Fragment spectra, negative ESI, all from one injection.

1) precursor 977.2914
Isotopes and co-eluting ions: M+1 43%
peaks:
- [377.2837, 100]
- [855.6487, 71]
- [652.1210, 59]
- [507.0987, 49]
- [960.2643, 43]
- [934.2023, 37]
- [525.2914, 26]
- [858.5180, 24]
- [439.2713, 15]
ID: Tentative composition C45H53O24-. This scan alone may not settle the call. Some main peaks are unassigned, so the spectrum may be mixed. Eluted at 2211 s. Energy setting: 35.

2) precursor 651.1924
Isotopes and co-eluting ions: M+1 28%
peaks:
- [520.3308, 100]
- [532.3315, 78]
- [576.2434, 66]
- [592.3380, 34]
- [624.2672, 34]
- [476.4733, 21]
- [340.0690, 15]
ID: Tentative composition C30H35O16-. This scan alone may not settle the call. Some main peaks are unassigned, so the spectrum may be mixed. Eluted at 2207 s. Energy setting: 35.

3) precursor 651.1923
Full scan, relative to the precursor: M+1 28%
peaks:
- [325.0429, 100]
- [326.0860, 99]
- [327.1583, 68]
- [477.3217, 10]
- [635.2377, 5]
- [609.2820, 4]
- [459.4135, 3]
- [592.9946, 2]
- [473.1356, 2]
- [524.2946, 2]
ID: Tentative composition C30H35O16-. Eluted at 2210 s. Energy setting: 35.

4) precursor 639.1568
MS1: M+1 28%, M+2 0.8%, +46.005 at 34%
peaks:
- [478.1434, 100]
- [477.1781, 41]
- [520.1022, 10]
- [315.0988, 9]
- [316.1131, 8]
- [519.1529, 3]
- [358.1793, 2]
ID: Tentative composition C28H31O17-. Another ion of the same compound would help confirm this. Eluted at 2230 s. Energy setting: 35.

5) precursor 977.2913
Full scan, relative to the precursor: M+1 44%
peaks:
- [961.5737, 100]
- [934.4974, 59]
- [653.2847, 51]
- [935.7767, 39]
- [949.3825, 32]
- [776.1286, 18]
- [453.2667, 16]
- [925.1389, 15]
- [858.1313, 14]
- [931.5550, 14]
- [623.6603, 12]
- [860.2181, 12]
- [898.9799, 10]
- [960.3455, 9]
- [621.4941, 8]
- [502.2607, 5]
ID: Tentative composition C45H53O24-. This scan alone may not settle the call. Some main peaks are unassigned, so the spectrum may be mixed. Eluted at 2214 s. Energy setting: 35.

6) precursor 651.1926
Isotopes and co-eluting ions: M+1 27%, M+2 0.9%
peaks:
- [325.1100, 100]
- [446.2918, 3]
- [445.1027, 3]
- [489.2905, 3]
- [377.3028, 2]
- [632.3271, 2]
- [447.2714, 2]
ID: Tentative composition C30H35O16-. This scan alone may not settle the call. Eluted at 2203 s. Energy setting: 35.

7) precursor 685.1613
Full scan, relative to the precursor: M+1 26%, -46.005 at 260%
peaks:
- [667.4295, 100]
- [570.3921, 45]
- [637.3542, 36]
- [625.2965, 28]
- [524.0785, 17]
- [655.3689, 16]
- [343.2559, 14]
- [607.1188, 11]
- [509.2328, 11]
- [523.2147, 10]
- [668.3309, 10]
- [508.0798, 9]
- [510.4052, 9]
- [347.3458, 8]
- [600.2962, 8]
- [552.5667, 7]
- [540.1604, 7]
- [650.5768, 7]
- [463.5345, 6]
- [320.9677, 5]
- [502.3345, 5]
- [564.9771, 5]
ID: Ion formula C29H33O19-; adduct and structure open. Another ion of the same compound would help confirm this. Some main peaks are unassigned, so the spectrum may be mixed. Eluted at 2234 s. Energy setting: 35.

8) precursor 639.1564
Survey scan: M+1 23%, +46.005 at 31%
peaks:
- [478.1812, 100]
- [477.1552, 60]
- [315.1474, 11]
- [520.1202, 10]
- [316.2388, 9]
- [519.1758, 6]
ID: Tentative composition C28H31O17-. Another ion of the same compound would help confirm this. Eluted at 2232 s. Energy setting: 35.

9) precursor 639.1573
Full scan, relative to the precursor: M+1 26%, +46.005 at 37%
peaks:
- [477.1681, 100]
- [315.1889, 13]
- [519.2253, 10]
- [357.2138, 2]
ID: Tentative composition C28H31O17-. Another ion of the same compound would help confirm this. Some main peaks are unassigned, so the spectrum may be mixed. Eluted at 2227 s. Energy setting: 35.

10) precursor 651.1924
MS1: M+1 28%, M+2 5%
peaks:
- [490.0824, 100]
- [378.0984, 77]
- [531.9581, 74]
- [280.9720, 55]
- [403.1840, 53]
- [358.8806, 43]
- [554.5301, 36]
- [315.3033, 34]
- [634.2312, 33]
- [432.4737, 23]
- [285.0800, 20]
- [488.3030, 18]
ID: Ion formula C30H35O16-; adduct and structure open. This scan alone may not settle the call. Some main peaks are unassigned, so the spectrum may be mixed. Eluted at 2205 s. Energy setting: 35.

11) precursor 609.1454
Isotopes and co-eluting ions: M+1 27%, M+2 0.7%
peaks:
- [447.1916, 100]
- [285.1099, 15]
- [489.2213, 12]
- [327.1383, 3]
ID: Tentative composition C27H29O16-. This scan alone may not settle the call. Some main peaks are unassigned, so the spectrum may be mixed. Eluted at 2201 s. Energy setting: 35.

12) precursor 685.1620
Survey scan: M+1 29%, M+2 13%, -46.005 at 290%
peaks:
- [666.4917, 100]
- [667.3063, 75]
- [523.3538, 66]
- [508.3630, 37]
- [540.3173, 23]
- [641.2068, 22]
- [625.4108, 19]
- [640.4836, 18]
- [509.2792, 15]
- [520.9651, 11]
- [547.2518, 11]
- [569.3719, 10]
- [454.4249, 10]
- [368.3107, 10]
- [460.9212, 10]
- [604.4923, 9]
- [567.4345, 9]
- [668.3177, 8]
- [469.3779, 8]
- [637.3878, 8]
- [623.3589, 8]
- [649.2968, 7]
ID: Tentative composition C29H33O19-. Some main peaks are unassigned, so the spectrum may be mixed. Eluted at 2230 s. Energy setting: 35.

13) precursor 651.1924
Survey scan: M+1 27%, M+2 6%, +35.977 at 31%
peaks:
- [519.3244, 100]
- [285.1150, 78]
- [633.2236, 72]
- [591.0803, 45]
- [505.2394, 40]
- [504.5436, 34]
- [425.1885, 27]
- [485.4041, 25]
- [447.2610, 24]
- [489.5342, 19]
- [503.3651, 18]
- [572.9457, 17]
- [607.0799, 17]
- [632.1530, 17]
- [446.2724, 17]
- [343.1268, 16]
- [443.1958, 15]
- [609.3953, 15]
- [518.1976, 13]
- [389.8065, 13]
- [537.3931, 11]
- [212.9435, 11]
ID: Tentative composition C30H35O16-. This scan alone may not settle the call. Some main peaks are unassigned, so the spectrum may be mixed. Eluted at 2238 s. Energy setting: 35.

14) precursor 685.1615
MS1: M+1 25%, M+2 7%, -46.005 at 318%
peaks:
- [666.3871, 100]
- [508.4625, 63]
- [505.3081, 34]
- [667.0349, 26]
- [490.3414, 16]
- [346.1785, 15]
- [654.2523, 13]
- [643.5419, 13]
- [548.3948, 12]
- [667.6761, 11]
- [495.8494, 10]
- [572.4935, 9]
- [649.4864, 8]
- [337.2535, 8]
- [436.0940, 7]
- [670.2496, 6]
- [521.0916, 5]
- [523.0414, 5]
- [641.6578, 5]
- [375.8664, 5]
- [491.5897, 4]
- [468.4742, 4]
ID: Tentative composition C29H33O19-. Some main peaks are unassigned, so the spectrum may be mixed. Eluted at 2231 s. Energy setting: 35.

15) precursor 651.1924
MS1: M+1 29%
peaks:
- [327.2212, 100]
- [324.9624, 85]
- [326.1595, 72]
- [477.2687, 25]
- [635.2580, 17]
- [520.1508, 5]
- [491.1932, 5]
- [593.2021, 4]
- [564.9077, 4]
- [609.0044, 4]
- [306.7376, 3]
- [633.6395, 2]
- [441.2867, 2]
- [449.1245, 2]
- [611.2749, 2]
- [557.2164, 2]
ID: Tentative composition C30H35O16-. This scan alone may not settle the call. Some main peaks are unassigned, so the spectrum may be mixed. Eluted at 2212 s. Energy setting: 35.

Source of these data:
Listed for the study as a whole: Petroselinum crispum, blank sample
Acquired on: LTQ-FT (Thermo Fisher Scientific)
Sample metadata: treatment: greenhouse grown; cultivar: Paramount; organism: Petroselinum crispum
Project: LC-MS analysis of parsley
